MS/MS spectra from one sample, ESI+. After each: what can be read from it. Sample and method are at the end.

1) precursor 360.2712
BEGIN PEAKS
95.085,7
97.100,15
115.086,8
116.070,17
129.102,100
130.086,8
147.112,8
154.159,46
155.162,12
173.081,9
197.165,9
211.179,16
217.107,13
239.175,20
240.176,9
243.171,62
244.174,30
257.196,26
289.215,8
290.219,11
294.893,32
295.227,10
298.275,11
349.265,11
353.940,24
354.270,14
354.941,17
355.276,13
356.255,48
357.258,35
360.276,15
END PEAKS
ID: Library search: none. No confident formula. Low-mass fragments fit 154.159 C10H20N+, 116.070 C5H10NO2+, 115.086 C5H11N2O+, 97.100 C7H13+. Retention time: 338 s.

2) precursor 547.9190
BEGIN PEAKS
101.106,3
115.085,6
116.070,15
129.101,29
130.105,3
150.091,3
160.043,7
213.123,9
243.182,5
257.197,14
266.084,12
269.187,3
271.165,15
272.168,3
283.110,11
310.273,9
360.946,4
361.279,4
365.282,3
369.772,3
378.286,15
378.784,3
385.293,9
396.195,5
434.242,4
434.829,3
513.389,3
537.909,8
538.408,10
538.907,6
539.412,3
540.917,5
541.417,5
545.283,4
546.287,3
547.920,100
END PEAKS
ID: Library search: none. No confident formula. Low-mass fragments fit 116.070 C5H10NO2+, 115.085 C5H11N2O+, 101.106 C5H13N2+. Retention time: 343 s.

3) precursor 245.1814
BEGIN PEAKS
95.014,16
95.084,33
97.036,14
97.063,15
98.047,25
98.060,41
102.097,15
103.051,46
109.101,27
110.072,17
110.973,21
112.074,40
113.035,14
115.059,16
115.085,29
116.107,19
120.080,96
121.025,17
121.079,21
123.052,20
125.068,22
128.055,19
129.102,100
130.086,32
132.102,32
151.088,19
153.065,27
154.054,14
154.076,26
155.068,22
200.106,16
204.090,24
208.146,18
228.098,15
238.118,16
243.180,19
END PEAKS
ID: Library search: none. No confident formula. Low-mass fragments fit 115.085 C5H11N2O+. Retention time: 346 s.

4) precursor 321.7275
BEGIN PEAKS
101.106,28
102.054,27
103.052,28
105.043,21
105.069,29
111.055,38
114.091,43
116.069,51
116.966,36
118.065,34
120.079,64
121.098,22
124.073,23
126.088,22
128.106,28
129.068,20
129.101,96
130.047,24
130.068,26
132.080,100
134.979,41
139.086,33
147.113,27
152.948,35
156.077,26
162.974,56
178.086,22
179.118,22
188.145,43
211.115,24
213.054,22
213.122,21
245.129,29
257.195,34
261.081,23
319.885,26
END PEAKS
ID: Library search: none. No confident formula. Low-mass fragments fit 116.069 C5H10NO2+, 102.054 C4H8NO2+, 101.106 C5H13N2+. Retention time: 339 s.

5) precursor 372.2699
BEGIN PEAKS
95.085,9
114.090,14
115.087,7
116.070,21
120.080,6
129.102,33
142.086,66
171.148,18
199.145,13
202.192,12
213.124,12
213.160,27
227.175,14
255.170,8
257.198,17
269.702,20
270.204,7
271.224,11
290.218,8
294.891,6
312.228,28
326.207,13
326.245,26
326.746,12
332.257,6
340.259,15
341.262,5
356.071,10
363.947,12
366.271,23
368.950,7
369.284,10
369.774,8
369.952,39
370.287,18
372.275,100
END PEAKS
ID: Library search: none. No confident formula. Low-mass fragments fit 116.070 C5H10NO2+, 115.087 C5H11N2O+. Retention time: 336 s.

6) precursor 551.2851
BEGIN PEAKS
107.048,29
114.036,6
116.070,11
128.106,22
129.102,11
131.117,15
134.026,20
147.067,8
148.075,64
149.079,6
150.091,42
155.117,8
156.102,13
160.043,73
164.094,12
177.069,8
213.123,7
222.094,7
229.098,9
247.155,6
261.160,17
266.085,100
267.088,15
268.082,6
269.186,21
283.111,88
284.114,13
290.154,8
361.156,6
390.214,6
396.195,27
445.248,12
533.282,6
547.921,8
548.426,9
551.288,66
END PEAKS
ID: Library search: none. Ranked ion formulas (unconfirmed): C33H40N2NaO4+ (96% of fragment height). Low-mass fragments fit 116.070 C5H10NO2+. Retention time: 337 s.

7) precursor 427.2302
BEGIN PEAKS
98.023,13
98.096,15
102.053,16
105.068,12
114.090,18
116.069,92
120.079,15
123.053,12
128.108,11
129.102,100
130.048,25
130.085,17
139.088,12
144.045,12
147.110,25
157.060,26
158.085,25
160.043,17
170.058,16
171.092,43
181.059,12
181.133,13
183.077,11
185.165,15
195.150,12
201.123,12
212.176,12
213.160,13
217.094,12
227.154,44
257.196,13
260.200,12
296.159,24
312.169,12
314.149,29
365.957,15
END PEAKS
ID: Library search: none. No confident formula. Low-mass fragments fit 147.110 C6H15N2O2+, 128.108 C7H14NO+, 116.069 C5H10NO2+, 102.053 C4H8NO2+, 98.096 C6H12N+. Retention time: 338 s.

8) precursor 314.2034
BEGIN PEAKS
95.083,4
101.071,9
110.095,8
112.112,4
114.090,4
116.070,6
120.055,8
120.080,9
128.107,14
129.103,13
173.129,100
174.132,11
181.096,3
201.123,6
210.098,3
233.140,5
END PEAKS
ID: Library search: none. No confident formula. Low-mass fragments fit 116.070 C5H10NO2+, 101.071 C4H9N2O+. Retention time: 347 s.

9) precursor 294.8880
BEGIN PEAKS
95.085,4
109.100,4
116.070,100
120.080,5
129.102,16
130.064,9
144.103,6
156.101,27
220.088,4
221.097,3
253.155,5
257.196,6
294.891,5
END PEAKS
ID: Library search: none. No confident formula. Retention time: 341 s.

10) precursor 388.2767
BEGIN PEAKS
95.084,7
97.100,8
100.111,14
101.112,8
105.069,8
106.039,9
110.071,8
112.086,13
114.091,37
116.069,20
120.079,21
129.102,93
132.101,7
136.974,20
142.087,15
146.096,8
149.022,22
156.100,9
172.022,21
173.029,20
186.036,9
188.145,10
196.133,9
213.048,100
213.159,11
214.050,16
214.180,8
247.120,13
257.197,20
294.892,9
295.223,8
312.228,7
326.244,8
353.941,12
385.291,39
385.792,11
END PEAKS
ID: Ion C19H38N3O5+, likely [M+H]+ of C19H37N3O5; structure open. A better scan would help confirm this. Retention time: 337 s.
Structure candidates for C19H37N3O5 [M+H]+, most likely first: CCCCCC(O)CC(=O)NC(C(=O)NC(CCCCN)C(=O)O)C(C)C (in silico), p=0.13; other, p=0.87
Peaks: m/z 95.084 C7H11+; m/z 97.100 C7H13+; m/z 100.111 C6H14N+; m/z 105.069 C8H9+; m/z 106.039 C5H4N3+; m/z 110.071 C5H8N3+; m/z 112.086 C5H10N3+; m/z 114.091 C6H12NO+; m/z 116.069 C5H10NO2+; m/z 120.079 C8H10N+; m/z 132.101 C6H14NO2+; m/z 142.087 C7H12NO2+; m/z 146.096 C10H12N+; m/z 149.022 C8H5O3+; m/z 156.100 C8H14NO2+; m/z 172.022 C6H6NO5+; m/z 186.036 C7H8NO5+; m/z 196.133 C11H18NO2+; m/z 213.159 C11H21N2O2+; m/z 214.180 C12H24NO2+; m/z 312.228 C16H30N3O3+; m/z 326.244 C17H32N3O3+

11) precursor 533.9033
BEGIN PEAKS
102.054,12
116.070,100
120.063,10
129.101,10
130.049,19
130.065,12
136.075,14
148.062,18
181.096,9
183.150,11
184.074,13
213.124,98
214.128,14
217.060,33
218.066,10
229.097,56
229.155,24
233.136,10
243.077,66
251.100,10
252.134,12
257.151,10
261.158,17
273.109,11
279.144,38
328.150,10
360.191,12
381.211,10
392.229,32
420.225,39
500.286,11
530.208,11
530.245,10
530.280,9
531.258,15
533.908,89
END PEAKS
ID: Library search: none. No confident formula. Low-mass fragments fit 120.063 C4H10NO3+, 116.070 C5H10NO2+, 102.054 C4H8NO2+. Retention time: 334 s.

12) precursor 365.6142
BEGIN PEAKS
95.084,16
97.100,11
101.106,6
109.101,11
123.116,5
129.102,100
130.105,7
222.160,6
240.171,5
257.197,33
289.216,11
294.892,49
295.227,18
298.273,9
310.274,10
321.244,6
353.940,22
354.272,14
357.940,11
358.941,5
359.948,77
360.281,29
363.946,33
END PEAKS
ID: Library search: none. No confident formula. Low-mass fragments fit 101.106 C5H13N2+, 97.100 C7H13+. Retention time: 340 s.

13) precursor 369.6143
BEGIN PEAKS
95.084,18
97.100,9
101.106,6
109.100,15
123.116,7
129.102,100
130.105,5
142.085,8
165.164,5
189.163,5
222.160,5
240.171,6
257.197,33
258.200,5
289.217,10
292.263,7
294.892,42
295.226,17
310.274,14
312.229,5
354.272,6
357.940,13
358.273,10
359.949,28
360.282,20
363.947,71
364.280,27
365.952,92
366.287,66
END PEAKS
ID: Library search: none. No confident formula. Low-mass fragments fit 101.106 C5H13N2+, 97.100 C7H13+. Retention time: 341 s.

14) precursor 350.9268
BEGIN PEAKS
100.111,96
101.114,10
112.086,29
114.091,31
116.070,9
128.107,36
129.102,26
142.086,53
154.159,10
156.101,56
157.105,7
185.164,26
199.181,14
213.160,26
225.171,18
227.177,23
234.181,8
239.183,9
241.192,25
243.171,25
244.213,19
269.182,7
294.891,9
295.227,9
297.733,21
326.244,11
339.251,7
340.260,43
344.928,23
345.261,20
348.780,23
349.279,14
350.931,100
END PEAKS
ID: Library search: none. No confident formula. Low-mass fragments fit 116.070 C5H10NO2+, 100.111 C6H14N+. Retention time: 343 s.

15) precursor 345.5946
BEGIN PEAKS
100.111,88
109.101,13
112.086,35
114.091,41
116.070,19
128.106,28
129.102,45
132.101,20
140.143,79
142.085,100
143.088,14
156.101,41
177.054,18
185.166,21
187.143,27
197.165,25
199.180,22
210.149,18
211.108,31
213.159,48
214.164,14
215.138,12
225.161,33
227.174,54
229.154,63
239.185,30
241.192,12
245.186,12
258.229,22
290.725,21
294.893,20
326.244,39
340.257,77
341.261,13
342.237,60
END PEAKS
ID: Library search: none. No confident formula. Low-mass fragments fit 140.143 C9H18N+, 116.070 C5H10NO2+, 100.111 C6H14N+. Retention time: 342 s.

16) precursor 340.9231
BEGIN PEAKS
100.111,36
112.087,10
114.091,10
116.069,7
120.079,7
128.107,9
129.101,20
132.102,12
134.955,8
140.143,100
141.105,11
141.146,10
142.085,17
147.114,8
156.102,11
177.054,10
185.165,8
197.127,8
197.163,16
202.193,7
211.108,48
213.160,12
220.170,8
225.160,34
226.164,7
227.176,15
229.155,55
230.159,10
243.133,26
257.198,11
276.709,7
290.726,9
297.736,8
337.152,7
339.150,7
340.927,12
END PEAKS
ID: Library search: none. No confident formula. Low-mass fragments fit 140.143 C9H18N+, 116.069 C5H10NO2+, 100.111 C6H14N+. Retention time: 342 s.

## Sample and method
Sample origin: Photorhabdus or Xenorhabdus
Acquired on: impact
Preparation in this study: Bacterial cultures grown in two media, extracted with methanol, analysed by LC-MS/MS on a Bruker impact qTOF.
Material: bacterial culture extract
Method: Bruker impact qTOF LC-MS/MS
Extract: methanol
Title: PhotoXeno Thai screen
Keywords: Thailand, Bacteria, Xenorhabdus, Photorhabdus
